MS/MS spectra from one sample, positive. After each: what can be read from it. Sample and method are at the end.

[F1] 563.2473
vs, > 50 %: 141.1026 [C7H13N2O+], 226.1192 [C10H16N3O3+], 345.1930 [C18H25N4O3+], 492.2103 [C22H30N5O8+ (loss of C3H5NO)], 563.2477 [precursor] | s, 20–50 %: 120.0810 [C8H10N+], 155.0819 [C7H11N2O2+], 159.0921 [C10H11N2+], 169.0976 [C8H13N2O2+], 177.1027 [C10H13N2O+], 205.0977 [C11H13N2O2+], 302.1506 [C16H20N3O3+], 338.1355 [C15H20N3O6+], 373.1880 [C19H25N4O4+ (loss of C6H10N2O5)] | m, 5–20 %: 129.1024 [C6H13N2O+], 191.0667, 402.2137, 493.2143
Interpretation: C25H35N6O9+; most likely C25H34N6O9 as [M+H]+. No structure assigned. Class: Polypeptides. A better scan would help confirm this. Confidence 0.84. Retention 113 s.
Candidates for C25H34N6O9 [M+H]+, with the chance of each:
- NCC(=O)N1CCCC1C(=O)NC(Cc1ccccc1)C(=O)NC(CC(=O)O)C(=O)NC(CCC(N)=O)C(=O)O (in silico) 20%
- not listed 80%

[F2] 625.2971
vs, > 50 %: 625.2965 [precursor] | m, 5–20 %: 110.0716 [C5H8N3+], 156.0772 [C6H10N3O2+], 497.2386, 580.2757 [C28H39N5NaO7+ (loss of CH3NO)], 608.2700 [C29H39N5NaO8+ (loss of NH3)] | w, ≤ 5 %: 102.0552 [C4H8NO2+], 129.1026 [C6H13N2O+], 245.1138, 253.0940, 266.1117 [C10H17N3NaO4+], 271.1038 [C10H15N4O5+], 400.1854, 479.2267, 498.2408, 581.2776, 607.2253, 609.2739
Interpretation: C29H42N6NaO8+; most likely C29H42N6O8 as [M+Na]+. No structure assigned. Confidence 0.76. Retention 115 s.

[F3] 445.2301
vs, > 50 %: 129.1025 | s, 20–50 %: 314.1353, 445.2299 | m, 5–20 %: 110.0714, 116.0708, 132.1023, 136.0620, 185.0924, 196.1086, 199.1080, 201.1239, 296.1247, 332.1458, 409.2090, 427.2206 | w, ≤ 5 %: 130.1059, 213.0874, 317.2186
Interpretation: Ranked ion formulas (unconfirmed): C19H33N4O8+ (score 0.77, explains 92%). If right, neutral C19H32N4O8, [M+H]+. If C19H33N4O8+: peaks explained: 427.2206 C19H31N4O7+, 409.2090 C19H29N4O6+, 332.1458 C13H22N3O7+, 317.2186 C14H29N4O4+, 314.1353 C13H20N3O6+, 296.1247 C13H18N3O5+, 213.0874 C9H13N2O4+, 201.1239 C9H17N2O3+, 199.1080 C9H15N2O3+, 196.1086 C9H14N3O2+, 185.0924 C8H13N2O3+, 132.1023 C6H14NO2+, 129.1025 C6H13N2O+, 116.0708 C5H10NO2+, 110.0714 C5H8N3+. Retention 118 s.

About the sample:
Organism: Streptomyces sp.
Instrument: Q Exactive
Study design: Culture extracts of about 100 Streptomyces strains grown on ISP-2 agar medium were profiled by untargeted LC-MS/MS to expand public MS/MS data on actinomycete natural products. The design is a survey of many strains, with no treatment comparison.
Material: culture extract
Medium: ISP-2 agar
Time: 14 days
Method: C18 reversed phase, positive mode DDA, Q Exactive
Extract: methanol
Study: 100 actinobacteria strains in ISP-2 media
